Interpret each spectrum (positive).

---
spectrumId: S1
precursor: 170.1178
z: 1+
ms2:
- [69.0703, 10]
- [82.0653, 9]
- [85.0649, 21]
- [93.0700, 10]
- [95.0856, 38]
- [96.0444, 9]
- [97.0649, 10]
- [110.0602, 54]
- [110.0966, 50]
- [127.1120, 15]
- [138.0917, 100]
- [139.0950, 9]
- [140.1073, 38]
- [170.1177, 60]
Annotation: Precursor loses CH2O to 140.1073, CH4O to 138.0917, C2H4O2 to 110.0966, C2H5NO2 to 95.0856. Likely formula C9H15NO2 ([M+H]+, ion C9H16NO2+). Retention 134 s.

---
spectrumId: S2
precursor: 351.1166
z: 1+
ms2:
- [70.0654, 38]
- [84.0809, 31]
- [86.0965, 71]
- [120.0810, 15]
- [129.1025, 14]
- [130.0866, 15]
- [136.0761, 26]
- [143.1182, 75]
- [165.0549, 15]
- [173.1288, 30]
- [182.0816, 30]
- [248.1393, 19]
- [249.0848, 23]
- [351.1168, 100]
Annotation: Ion formula probably C14H20N2NaO7+. This scan alone may not settle the call. Retention 134 s.
Ranked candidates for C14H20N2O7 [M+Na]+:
- COC1=C(NC(C(=O)O)C(C)O)CC(CO)=CC1=NCC(=O)O, p=29%
- CC=C(NC1=C(OC)C(=NCC(=O)O)CC(O)(CO)C1)C(=O)O, p=9%
- other, p=62%

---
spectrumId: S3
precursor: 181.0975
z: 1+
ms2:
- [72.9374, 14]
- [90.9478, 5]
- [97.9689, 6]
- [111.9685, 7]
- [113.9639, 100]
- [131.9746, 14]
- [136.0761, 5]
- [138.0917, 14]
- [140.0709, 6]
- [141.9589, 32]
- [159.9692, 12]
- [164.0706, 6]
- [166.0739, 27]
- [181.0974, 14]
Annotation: Precursor loses HNCO to 138.0917. Ion formula C9H13N2O2+; adduct and structure open. Much of the strong signal is not assigned to this ion. Retention 135 s.

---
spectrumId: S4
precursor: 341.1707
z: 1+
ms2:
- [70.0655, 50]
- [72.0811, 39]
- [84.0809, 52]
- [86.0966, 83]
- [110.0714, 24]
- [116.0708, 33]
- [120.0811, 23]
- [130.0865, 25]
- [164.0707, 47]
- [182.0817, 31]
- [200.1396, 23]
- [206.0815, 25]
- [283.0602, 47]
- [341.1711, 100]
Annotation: Likely formula C16H24N2O6 ([M+H]+, ion C16H25N2O6+). Retention 136 s.

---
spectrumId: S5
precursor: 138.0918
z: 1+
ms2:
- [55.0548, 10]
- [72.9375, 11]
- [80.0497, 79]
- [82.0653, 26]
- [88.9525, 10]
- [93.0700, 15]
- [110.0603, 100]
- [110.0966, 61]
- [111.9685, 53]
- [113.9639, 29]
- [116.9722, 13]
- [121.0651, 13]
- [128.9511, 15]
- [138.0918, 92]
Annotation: Precursor loses NH3 to 121.0651, CO to 110.0966, C2H4 to 110.0603, CH3NO to 93.0700. Ion formula probably C8H12NO+. This scan alone may not settle the call. Retention 136 s.

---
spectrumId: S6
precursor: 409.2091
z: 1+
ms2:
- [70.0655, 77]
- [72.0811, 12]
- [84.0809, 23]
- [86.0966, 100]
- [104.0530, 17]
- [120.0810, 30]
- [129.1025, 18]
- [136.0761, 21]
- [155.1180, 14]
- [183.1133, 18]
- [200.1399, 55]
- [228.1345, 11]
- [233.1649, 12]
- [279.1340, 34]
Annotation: [M+H]+ of C19H28N4O6; a weak lead is Asn-Ile-Tyr, CCC(C)C(NC(=O)C(N)CC(N)=O)C(=O)NC(Cc1ccc(O)cc1)C(=O)O or something close to it. Class: Polypeptides. Retention 136 s.
Ranked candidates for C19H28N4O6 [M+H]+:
- Asn-Ile-Tyr, CCC(C)C(NC(=O)C(N)CC(N)=O)C(=O)NC(Cc1ccc(O)cc1)C(=O)O, p=17%
- Asn-Leu-Tyr, CC(C)CC(NC(=O)C(N)CC(N)=O)C(=O)NC(Cc1ccc(O)cc1)C(=O)O, p=4%
- Ile-Asn-Tyr, CCC(C)C(N)C(=O)NC(CC(N)=O)C(=O)NC(Cc1ccc(O)cc1)C(=O)O, p=4%
- other, p=75%

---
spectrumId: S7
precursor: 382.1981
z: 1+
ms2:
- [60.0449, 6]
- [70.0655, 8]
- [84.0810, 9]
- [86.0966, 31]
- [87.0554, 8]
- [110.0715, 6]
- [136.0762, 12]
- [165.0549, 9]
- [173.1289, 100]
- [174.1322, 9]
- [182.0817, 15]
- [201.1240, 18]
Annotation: Likely formula C18H27N3O6 ([M+H]+, ion C18H28N3O6+). Class: Polypeptides. Retention 137 s.
Ranked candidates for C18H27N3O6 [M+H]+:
- Ser-Leu-Tyr, CC(C)CC(NC(=O)C(N)CO)C(=O)NC(Cc1ccc(O)cc1)C(=O)O, p=30%
- Ser-Ile-Tyr, CCC(C)C(NC(=O)C(N)CO)C(=O)NC(Cc1ccc(O)cc1)C(=O)O, p=12%
- other, p=58%

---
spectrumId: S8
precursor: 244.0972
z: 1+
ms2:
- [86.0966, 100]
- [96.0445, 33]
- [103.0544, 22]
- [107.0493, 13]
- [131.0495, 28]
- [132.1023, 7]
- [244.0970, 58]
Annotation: Ion formula probably C14H14NO3+. Retention 137 s.

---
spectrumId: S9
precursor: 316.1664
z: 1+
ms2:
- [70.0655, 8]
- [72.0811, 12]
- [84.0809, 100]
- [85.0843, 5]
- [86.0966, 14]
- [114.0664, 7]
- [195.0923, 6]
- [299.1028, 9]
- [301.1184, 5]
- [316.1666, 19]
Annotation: By mass alone: 114.0664 C4H8N3O+, 86.0966 C5H12N+, 84.0809 C5H10N+, 72.0811 C4H10N+, 70.0655 C4H8N+. Often a marker: 84.0809 (lysine or pipecolate immonium); isomers are possible. Tentative formulas, best first: C17H22N3O3+, score 0.56. If right, neutral C17H21N3O3, [M+H]+. Retention 137 s.

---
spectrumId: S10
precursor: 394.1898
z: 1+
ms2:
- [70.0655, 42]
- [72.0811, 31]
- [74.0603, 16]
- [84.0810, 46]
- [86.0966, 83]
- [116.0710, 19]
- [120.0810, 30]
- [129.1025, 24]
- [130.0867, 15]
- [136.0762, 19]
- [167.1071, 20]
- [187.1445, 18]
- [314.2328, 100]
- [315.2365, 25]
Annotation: Precursor loses SO3 to 314.2328. By mass alone: 167.1071 C10H15O2+, 136.0762 C8H10NO+, 129.1025 C6H13N2O+, 120.0810 C8H10N+, 86.0966 C5H12N+, 84.0810 C5H10N+, 72.0811 C4H10N+, 70.0655 C4H8N+. Often a marker: 136.0762 (tyrosine immonium), 120.0810 (phenylalanine immonium), 86.0966 (leucine or isoleucine immonium); isomers are possible. Retention 138 s.

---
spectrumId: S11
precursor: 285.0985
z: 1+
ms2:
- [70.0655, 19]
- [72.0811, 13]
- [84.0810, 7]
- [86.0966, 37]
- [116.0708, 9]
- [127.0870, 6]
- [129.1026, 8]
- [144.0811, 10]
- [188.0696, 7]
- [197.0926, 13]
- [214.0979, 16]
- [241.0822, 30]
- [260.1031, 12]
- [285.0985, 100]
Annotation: By mass alone: 144.0811 C10H10N+, 129.1026 C6H13N2O+, 127.0870 C6H11N2O+, 116.0708 C5H10NO2+, 86.0966 C5H12N+, 84.0810 C5H10N+, 72.0811 C4H10N+, 70.0655 C4H8N+. Often a marker: 86.0966 (leucine or isoleucine immonium), 84.0810 (lysine or pipecolate immonium), 70.0655 (proline immonium); isomers are possible. Retention 139 s.

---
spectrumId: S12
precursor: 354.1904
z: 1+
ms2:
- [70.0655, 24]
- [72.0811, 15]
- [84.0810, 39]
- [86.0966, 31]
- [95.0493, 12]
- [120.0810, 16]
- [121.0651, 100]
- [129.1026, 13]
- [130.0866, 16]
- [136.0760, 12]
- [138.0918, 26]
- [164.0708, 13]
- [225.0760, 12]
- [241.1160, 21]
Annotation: Likely formula C18H27NO6 ([M+H]+, ion C18H28NO6+). Class: Phenols. Retention 140 s.

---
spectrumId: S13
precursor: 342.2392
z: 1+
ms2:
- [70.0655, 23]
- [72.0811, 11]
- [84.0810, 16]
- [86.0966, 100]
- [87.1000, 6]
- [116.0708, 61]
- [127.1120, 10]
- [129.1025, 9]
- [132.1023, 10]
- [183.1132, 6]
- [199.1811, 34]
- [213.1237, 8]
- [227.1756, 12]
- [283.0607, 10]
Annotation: [M+H]+ of C17H31N3O4; a weak lead is Leu-Ile-Pro, CCC(C)C(NC(=O)C(N)CC(C)C)C(=O)N1CCCC1C(=O)O or something close to it. Retention 141 s.

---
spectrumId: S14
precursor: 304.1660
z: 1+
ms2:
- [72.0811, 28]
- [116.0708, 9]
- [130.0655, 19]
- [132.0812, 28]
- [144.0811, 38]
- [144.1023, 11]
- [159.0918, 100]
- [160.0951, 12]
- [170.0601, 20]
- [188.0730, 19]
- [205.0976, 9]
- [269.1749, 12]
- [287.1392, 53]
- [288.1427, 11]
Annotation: Precursor loses NH3 to 287.1392. [M+H]+ of C16H21N3O3; probably Val-trp, CC(C)C(N)C(=O)NC(Cc1c[nH]c2ccccc12)C(=O)O or a near isomer. Class: Carboxylic acids and derivatives. Retention 141 s.
Ranked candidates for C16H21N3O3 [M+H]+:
- Val-trp, CC(C)C(N)C(=O)NC(Cc1c[nH]c2ccccc12)C(=O)O, p=72%
- tryptophylvaline, CC(C)C(NC(=O)C(N)Cc1c[nH]c2ccccc12)C(=O)O, p=4%
- 2-(2-aminopentanoylamino)-3-(1H-indol-3-yl)propanoic acid, CCCC(N)C(=O)NC(Cc1c[nH]c2ccccc12)C(=O)O, p=3%
- other, p=21%

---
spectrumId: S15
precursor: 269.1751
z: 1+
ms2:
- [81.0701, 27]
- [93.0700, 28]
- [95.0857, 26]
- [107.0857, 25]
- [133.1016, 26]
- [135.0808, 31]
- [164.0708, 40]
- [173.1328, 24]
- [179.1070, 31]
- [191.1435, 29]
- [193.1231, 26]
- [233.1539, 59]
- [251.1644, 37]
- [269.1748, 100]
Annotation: Precursor loses H2O to 251.1644, 2 H2O to 233.1539. By mass alone: 135.0808 C9H11O+, 133.1016 C10H13+, 107.0857 C8H11+, 95.0857 C7H11+, 93.0700 C7H9+, 81.0701 C6H9+. Retention 141 s.

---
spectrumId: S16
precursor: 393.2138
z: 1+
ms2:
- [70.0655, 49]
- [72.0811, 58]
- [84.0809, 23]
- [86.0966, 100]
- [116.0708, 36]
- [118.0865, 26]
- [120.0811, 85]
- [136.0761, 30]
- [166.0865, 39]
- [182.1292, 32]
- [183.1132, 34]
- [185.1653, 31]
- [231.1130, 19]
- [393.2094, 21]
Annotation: [M+H]+ of C19H28N4O5; a weak lead is Leu-Phe-Asn, CC(C)CC(N)C(=O)NC(Cc1ccccc1)C(=O)NC(CC(N)=O)C(=O)O or something close to it. Class: Polypeptides. Retention 142 s.

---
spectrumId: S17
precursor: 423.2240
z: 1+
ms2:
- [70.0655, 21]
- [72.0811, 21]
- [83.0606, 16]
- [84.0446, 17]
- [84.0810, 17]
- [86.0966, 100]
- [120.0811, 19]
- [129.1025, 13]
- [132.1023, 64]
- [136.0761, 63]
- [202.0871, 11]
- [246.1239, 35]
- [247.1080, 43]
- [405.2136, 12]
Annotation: Precursor loses H2O to 405.2136. Peaks explained: 136.0761 C8H10NO+, 132.1023 C6H14NO2+, 86.0966 C5H12N+. [M+H]+ of C20H30N4O6; a weak lead is Gln-Tyr-Ile, CCC(C)C(NC(=O)C(Cc1ccc(O)cc1)NC(=O)C(N)CCC(N)=O)C(=O)O or something close to it. Class: Polypeptides. Retention 142 s.
Ranked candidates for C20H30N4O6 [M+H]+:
- Gln-Tyr-Leu, CC(C)CC(NC(=O)C(Cc1ccc(O)cc1)NC(=O)C(N)CCC(N)=O)C(=O)O, p=17%
- Gln-Tyr-Ile, CCC(C)C(NC(=O)C(Cc1ccc(O)cc1)NC(=O)C(N)CCC(N)=O)C(=O)O, p=14%
- other, p=69%

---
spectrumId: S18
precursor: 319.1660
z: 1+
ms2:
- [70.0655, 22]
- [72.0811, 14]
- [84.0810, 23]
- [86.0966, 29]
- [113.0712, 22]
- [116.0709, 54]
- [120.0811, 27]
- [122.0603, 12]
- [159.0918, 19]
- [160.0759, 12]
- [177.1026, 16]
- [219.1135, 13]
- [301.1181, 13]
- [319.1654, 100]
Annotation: By mass alone: 159.0918 C10H11N2+, 120.0811 C8H10N+, 116.0709 C5H10NO2+, 113.0712 C5H9N2O+, 86.0966 C5H12N+, 84.0810 C5H10N+, 72.0811 C4H10N+, 70.0655 C4H8N+. Often a marker: 159.0918 (tryptophan immonium), 120.0811 (phenylalanine immonium), 86.0966 (leucine or isoleucine immonium); isomers are possible. Tentative formulas, best first: C17H23N2O4+, score 0.28. Retention 143 s.

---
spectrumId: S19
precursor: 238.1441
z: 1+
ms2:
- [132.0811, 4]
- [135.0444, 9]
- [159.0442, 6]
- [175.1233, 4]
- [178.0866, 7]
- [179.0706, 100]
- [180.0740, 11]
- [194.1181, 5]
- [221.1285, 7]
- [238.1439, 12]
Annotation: Precursor loses C3H9N to 179.0706. Likely formula C13H20NO3 ([M]+, ion C13H20NO3+). Retention 143 s.

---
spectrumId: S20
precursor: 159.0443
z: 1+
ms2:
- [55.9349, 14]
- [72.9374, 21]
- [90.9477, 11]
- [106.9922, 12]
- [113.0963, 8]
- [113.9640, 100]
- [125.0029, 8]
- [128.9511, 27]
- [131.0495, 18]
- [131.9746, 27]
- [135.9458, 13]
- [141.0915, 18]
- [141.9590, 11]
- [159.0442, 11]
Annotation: Precursor loses CO to 131.0495. Ion formula probably C10H7O2+. This spectrum alone may not be enough to confirm it. Much of the strong signal is not assigned to this ion. Retention 143 s.

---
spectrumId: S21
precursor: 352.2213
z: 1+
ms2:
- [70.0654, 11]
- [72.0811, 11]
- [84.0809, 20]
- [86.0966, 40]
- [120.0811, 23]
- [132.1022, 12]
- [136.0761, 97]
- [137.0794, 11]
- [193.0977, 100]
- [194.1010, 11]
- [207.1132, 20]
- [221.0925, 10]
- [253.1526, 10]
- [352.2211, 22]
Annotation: Peaks explained: 193.0977 C10H13N2O2+, 136.0761 C8H10NO+. Ion formula probably C16H31N3NaO4+. Retention 144 s.

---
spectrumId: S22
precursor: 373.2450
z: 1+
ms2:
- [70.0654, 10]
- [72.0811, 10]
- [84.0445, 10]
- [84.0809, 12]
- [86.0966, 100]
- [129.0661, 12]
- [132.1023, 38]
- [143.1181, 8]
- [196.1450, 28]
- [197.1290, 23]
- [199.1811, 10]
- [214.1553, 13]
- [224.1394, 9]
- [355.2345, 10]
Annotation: [M+H]+ of C17H32N4O5; a weak lead is Gln-Leu-Ile, CCC(C)C(NC(=O)C(CC(C)C)NC(=O)C(N)CCC(N)=O)C(=O)O or something close to it. Retention 145 s.
Ranked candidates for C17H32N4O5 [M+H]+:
- Gln-Ile-Leu, CCC(C)C(NC(=O)C(N)CCC(N)=O)C(=O)NC(CC(C)C)C(=O)O, p=8%
- Gln-Leu-Ile, CCC(C)C(NC(=O)C(CC(C)C)NC(=O)C(N)CCC(N)=O)C(=O)O, p=5%
- Gln-Leu-Leu, CC(C)CC(NC(=O)C(CC(C)C)NC(=O)C(N)CCC(N)=O)C(=O)O, p=5%
- other, p=82%

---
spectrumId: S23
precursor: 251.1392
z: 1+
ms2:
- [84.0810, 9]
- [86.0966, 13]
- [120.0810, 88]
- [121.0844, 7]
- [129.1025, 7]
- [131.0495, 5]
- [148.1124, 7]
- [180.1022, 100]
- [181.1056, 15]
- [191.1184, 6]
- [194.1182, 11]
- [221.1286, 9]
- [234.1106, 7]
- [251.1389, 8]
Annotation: [M+H]+ of C13H18N2O3; a weak lead is COC(=O)C(Cc1ccccc1)NC(=O)C(C)N or something close to it. Class: Carboxylic acids and derivatives. Retention 145 s.
Ranked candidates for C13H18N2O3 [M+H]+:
- COC(=O)C(Cc1ccccc1)NC(=O)C(C)N, p=59%
- other, p=41%

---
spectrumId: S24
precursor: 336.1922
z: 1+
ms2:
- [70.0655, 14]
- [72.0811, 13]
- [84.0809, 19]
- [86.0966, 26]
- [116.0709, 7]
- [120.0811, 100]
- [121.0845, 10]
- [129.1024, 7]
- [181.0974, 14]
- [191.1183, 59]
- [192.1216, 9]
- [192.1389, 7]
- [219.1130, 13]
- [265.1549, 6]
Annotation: Assigned ions: 191.1183 C11H15N2O+, 120.0811 C8H10N+, 86.0966 C5H12N+, 84.0809 C5H10N+. [M+H]+ of C17H25N3O4; a weak lead is Ala-Phe-Val, CC(N)C(=O)NC(Cc1ccccc1)C(=O)NC(C(=O)O)C(C)C or something close to it. Retention 145 s.

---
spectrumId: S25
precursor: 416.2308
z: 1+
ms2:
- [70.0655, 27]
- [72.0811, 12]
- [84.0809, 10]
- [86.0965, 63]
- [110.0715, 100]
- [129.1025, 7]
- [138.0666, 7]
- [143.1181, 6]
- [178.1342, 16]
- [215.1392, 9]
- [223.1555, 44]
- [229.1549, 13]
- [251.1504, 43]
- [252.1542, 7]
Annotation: Peaks explained: 251.1504 C12H19N4O2+, 223.1555 C11H19N4O+, 110.0715 C5H8N3+, 86.0965 C5H12N+. [M+H]+ of C21H29N5O4; a weak lead is CC(C)CC(NC(=O)C(N)Cc1cnc[nH]1)C(=O)NC(Cc1ccccc1)C(=O)O or something close to it. Class: Polypeptides. Retention 146 s.
Ranked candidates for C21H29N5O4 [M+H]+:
- CC(C)CC(NC(=O)C(N)Cc1cnc[nH]1)C(=O)NC(Cc1ccccc1)C(=O)O, p=13%
- CC(C)CC(N)C(=O)NC(Cc1cnc[nH]1)C(=O)NC(Cc1ccccc1)C(=O)O, p=9%
- CCC(C)C(NC(=O)C(N)Cc1cnc[nH]1)C(=O)NC(Cc1ccccc1)C(=O)O, p=6%
- other, p=72%

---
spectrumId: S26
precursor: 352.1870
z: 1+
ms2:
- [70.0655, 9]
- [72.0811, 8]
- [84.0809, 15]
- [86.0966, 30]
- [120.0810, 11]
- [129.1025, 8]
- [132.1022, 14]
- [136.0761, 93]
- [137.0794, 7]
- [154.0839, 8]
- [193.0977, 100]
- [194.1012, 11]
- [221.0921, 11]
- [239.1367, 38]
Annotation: [M+H]+ of C17H25N3O5; a weak lead is Gly-Tyr-Ile, CCC(C)C(NC(=O)C(Cc1ccc(O)cc1)NC(=O)CN)C(=O)O or something close to it. Retention 146 s.
Ranked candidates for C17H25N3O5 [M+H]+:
- Gly-Tyr-Leu, CC(C)CC(NC(=O)C(Cc1ccc(O)cc1)NC(=O)CN)C(=O)O, p=23%
- Gly-Tyr-Ile, CCC(C)C(NC(=O)C(Cc1ccc(O)cc1)NC(=O)CN)C(=O)O, p=17%
- other, p=60%

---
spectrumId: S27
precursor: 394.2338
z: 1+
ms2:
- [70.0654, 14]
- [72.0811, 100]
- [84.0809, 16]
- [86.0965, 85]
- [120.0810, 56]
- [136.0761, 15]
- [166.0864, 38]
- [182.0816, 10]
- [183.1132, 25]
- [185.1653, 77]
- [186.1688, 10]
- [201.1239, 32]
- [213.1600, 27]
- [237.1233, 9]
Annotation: [M+H]+ of C20H31N3O5; a weak lead is Val-Leu-Tyr, CC(C)CC(NC(=O)C(N)C(C)C)C(=O)NC(Cc1ccc(O)cc1)C(=O)O or something close to it. Class: Polypeptides. Retention 146 s.

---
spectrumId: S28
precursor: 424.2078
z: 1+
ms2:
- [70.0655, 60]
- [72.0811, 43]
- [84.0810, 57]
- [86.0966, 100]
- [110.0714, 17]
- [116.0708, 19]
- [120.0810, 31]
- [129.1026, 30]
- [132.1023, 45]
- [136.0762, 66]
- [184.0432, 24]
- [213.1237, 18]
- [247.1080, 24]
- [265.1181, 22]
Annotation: [M+H]+ of C20H29N3O7; a weak lead is Glu-Leu-Tyr, CC(C)CC(NC(=O)C(N)CCC(=O)O)C(=O)NC(Cc1ccc(O)cc1)C(=O)O or something close to it. This scan alone may not settle the call. Retention 147 s.
Ranked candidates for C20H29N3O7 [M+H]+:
- Glu-Leu-Tyr, CC(C)CC(NC(=O)C(N)CCC(=O)O)C(=O)NC(Cc1ccc(O)cc1)C(=O)O, p=6%
- Leu-Glu-Tyr, CC(C)CC(N)C(=O)NC(CCC(=O)O)C(=O)NC(Cc1ccc(O)cc1)C(=O)O, p=4%
- Glu-Ile-Tyr, CCC(C)C(NC(=O)C(N)CCC(=O)O)C(=O)NC(Cc1ccc(O)cc1)C(=O)O, p=3%
- Ile-Glu-Tyr, CCC(C)C(N)C(=O)NC(CCC(=O)O)C(=O)NC(Cc1ccc(O)cc1)C(=O)O, p=3%
- other, p=84%

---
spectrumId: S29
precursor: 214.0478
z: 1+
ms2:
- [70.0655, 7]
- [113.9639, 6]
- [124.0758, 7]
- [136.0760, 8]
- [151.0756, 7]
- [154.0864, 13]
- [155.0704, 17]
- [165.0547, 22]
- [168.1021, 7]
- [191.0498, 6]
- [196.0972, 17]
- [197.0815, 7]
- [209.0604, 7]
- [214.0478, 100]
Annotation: Ion formula C10H9NNaO3+; adduct and structure open. This ion alone may not settle the call. Retention 147 s.

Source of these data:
Organism or sample type: Homo sapiens
MS platform: Q Exactive
Material form: lyophilized
Treatment: omnivore diet
Extract: methanol-water (1:1)
Material: feces
Method: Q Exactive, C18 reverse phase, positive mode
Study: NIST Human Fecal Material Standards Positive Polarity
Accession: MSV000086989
